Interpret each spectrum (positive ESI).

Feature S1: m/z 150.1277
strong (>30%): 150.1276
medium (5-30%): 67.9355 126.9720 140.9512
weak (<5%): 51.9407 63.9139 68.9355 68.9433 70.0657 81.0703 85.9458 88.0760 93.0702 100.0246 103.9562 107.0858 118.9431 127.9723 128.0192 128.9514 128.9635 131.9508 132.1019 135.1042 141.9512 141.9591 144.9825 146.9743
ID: Fragments with one fitting formula: 107.0858 C8H11+, 93.0702 C7H9+, 81.0703 C6H9+, 70.0657 C4H8N+. No confident formula. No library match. RT = 6.3 min

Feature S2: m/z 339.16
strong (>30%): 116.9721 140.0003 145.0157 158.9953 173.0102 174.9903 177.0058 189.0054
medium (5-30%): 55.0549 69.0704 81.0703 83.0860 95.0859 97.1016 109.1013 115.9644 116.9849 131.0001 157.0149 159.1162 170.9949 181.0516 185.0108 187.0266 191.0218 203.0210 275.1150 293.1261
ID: Fragments with one fitting formula: 109.1013 C8H13+, 97.1016 C7H13+, 95.0859 C7H11+, 83.0860 C6H11+, 81.0703 C6H9+, 69.0704 C5H9+, 55.0549 C4H7+. No confident formula. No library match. RT = 6.3 min

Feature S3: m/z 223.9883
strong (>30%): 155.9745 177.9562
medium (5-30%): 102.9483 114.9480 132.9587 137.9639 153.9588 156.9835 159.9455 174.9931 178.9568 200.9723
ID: Likely inorganic or metal-containing ion. RT = 6.4 min

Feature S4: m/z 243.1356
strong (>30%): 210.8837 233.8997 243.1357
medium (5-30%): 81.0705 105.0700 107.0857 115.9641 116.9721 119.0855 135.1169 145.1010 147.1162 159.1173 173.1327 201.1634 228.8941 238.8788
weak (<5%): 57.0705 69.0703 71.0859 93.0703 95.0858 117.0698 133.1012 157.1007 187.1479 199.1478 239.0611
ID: Fragments with one fitting formula: 173.1327 C13H17+, 159.1173 C12H15+, 145.1010 C11H13+, 119.0855 C9H11+, 117.0698 C9H9+, 107.0857 C8H11+, 105.0700 C8H9+, 95.0858 C7H11+, 93.0703 C7H9+, 81.0705 C6H9+, 71.0859 C5H11+, 69.0703 C5H9+, 57.0705 C4H9+. No confident formula. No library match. RT = 6.2 min

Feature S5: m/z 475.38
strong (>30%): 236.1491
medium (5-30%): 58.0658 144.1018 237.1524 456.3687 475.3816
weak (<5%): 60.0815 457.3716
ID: Fragments with one fitting formula: 144.1018 C7H14NO2+, 58.0658 C3H8N+. No confident formula. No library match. RT = 6.4 min

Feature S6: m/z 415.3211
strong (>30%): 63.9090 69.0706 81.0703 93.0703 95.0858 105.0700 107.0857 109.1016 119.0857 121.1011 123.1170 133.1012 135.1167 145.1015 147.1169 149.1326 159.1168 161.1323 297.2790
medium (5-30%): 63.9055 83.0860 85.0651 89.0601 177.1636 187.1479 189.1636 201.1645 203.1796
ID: Fragments with one fitting formula: 161.1323 C12H17+, 159.1168 C12H15+, 149.1326 C11H17+, 147.1169 C11H15+, 145.1015 C11H13+, 123.1170 C9H15+, 119.0857 C9H11+, 109.1016 C8H13+, 107.0857 C8H11+, 105.0700 C8H9+, 95.0858 C7H11+, 93.0703 C7H9+, 89.0601 C4H9O2+, 85.0651 C5H9O+, 83.0860 C6H11+, 81.0703 C6H9+, 69.0706 C5H9+. Often a marker: 89.0601 (polyethylene glycol unit); isomers are possible. No confident formula. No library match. RT = 6.2 min

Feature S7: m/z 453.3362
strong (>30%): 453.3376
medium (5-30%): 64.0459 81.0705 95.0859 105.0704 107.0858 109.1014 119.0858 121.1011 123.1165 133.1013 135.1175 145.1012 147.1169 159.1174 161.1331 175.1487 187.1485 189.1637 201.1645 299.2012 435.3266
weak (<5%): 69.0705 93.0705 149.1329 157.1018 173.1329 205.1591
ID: Fragments with one fitting formula: 173.1329 C13H17+, 161.1331 C12H17+, 159.1174 C12H15+, 157.1018 C12H13+, 149.1329 C11H17+, 147.1169 C11H15+, 145.1012 C11H13+, 123.1165 C9H15+, 119.0858 C9H11+, 109.1014 C8H13+, 107.0858 C8H11+, 105.0704 C8H9+, 95.0859 C7H11+, 93.0705 C7H9+, 81.0705 C6H9+, 69.0705 C5H9+. No confident formula. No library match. RT = 6.4 min

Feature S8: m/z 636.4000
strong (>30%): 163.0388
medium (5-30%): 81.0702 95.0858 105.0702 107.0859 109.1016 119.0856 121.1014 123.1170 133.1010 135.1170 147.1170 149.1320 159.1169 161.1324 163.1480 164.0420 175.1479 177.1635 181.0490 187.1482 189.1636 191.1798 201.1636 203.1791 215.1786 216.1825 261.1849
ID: Fragments with one fitting formula: 163.1480 C12H19+, 161.1324 C12H17+, 159.1169 C12H15+, 147.1170 C11H15+, 123.1170 C9H15+, 119.0856 C9H11+, 109.1016 C8H13+, 107.0859 C8H11+, 105.0702 C8H9+, 95.0858 C7H11+, 81.0702 C6H9+. No confident formula. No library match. RT = 6.3 min

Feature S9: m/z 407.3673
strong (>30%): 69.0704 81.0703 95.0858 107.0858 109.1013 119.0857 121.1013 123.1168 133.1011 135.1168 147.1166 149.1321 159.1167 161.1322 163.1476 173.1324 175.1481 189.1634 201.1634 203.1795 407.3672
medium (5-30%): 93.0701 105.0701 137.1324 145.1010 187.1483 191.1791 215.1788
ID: Fragments with one fitting formula: 173.1324 C13H17+, 161.1322 C12H17+, 159.1167 C12H15+, 149.1321 C11H17+, 147.1166 C11H15+, 145.1010 C11H13+, 137.1324 C10H17+, 123.1168 C9H15+, 119.0857 C9H11+, 109.1013 C8H13+, 107.0858 C8H11+, 105.0701 C8H9+, 95.0858 C7H11+, 93.0701 C7H9+, 81.0703 C6H9+, 69.0704 C5H9+. No confident formula. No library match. RT = 6.3 min

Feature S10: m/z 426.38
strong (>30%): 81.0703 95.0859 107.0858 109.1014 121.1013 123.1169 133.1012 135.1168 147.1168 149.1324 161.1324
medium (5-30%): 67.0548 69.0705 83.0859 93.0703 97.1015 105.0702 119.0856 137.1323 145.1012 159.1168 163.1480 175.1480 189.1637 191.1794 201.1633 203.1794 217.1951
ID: Tentative composition C30H49O+. The selected precursor is its M+1 isotope peak. RT = 6.3 min

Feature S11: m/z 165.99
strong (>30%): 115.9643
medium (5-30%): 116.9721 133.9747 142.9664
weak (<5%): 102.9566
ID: Likely inorganic or metal-containing ion. RT = 6.4 min

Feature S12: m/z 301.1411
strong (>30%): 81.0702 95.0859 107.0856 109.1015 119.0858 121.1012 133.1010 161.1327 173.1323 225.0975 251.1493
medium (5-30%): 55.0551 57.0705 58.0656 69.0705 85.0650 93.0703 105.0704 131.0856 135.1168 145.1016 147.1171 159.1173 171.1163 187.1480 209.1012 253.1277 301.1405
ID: Fragments with one fitting formula: 173.1323 C13H17+, 161.1327 C12H17+, 159.1173 C12H15+, 147.1171 C11H15+, 145.1016 C11H13+, 131.0856 C10H11+, 119.0858 C9H11+, 109.1015 C8H13+, 107.0856 C8H11+, 105.0704 C8H9+, 95.0859 C7H11+, 93.0703 C7H9+, 85.0650 C5H9O+, 81.0702 C6H9+, 69.0705 C5H9+, 58.0656 C3H8N+, 57.0705 C4H9+. No confident formula. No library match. RT = 6.1 min

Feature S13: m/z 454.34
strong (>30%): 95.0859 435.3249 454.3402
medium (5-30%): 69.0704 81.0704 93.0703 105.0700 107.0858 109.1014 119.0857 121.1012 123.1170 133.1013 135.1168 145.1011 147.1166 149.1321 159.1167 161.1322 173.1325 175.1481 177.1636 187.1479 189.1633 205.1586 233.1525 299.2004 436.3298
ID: The ion is C30H45O3+. The selected precursor is its M+1 isotope peak. RT = 6.4 min

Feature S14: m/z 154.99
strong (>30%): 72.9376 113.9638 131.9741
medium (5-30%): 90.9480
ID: Likely inorganic or metal-containing ion. RT = 6.4 min

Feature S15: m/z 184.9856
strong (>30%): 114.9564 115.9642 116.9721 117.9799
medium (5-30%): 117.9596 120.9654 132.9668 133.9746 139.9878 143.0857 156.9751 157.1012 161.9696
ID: Likely inorganic or metal-containing ion. RT = 6.3 min

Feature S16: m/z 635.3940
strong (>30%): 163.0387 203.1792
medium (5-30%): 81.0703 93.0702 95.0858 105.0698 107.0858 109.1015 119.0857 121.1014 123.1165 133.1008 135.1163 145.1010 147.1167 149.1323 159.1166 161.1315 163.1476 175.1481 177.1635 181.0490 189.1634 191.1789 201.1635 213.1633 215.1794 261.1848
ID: Fragments with one fitting formula: 159.1166 C12H15+, 149.1323 C11H17+, 147.1167 C11H15+, 145.1010 C11H13+, 123.1165 C9H15+, 119.0857 C9H11+, 109.1015 C8H13+, 107.0858 C8H11+, 105.0698 C8H9+, 95.0858 C7H11+, 93.0702 C7H9+, 81.0703 C6H9+. No confident formula. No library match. RT = 6.3 min

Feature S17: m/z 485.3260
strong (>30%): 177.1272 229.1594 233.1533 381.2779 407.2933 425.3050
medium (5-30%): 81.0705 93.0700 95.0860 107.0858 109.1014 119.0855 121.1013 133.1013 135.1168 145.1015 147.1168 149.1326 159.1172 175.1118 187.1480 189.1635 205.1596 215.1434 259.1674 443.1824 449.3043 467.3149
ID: Fragments with one fitting formula: 159.1172 C12H15+, 149.1326 C11H17+, 147.1168 C11H15+, 145.1015 C11H13+, 119.0855 C9H11+, 109.1014 C8H13+, 107.0858 C8H11+, 95.0860 C7H11+, 93.0700 C7H9+, 81.0705 C6H9+. No confident formula. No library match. RT = 6.1 min

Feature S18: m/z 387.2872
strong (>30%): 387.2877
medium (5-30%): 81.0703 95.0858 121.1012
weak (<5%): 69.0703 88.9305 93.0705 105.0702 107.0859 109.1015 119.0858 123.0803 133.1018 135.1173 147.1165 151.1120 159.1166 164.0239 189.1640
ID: Fragments with one fitting formula: 159.1166 C12H15+, 151.1120 C10H15O+, 147.1165 C11H15+, 123.0803 C8H11O+, 119.0858 C9H11+, 109.1015 C8H13+, 107.0859 C8H11+, 105.0702 C8H9+, 95.0858 C7H11+, 93.0705 C7H9+, 81.0703 C6H9+, 69.0703 C5H9+. No confident formula. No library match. RT = 6.2 min

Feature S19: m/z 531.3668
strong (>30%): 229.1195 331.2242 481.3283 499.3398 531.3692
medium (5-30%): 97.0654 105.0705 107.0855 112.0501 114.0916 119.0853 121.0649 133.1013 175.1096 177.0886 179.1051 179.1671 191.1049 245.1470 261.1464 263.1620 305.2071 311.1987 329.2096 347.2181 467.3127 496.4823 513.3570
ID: Fragments with one fitting formula: 121.0649 C8H9O+, 119.0853 C9H11+, 114.0916 C6H12NO+, 112.0501 C4H6N3O+, 107.0855 C8H11+, 105.0705 C8H9+, 97.0654 C6H9O+. No confident formula. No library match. RT = 6.2 min

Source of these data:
Organism or sample type: Euphorbiaceae
MS platform: Q-Exactive Plus
Preparation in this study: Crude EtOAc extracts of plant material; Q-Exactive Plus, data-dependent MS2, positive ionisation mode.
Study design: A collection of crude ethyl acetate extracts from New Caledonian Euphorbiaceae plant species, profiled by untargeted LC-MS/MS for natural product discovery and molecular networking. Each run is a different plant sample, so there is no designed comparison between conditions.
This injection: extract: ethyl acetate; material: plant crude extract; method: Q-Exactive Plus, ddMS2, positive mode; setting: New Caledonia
Dataset: New Caledonian Euphorbiaceae part1
Keywords: euphorbiaceae, new-caledonia
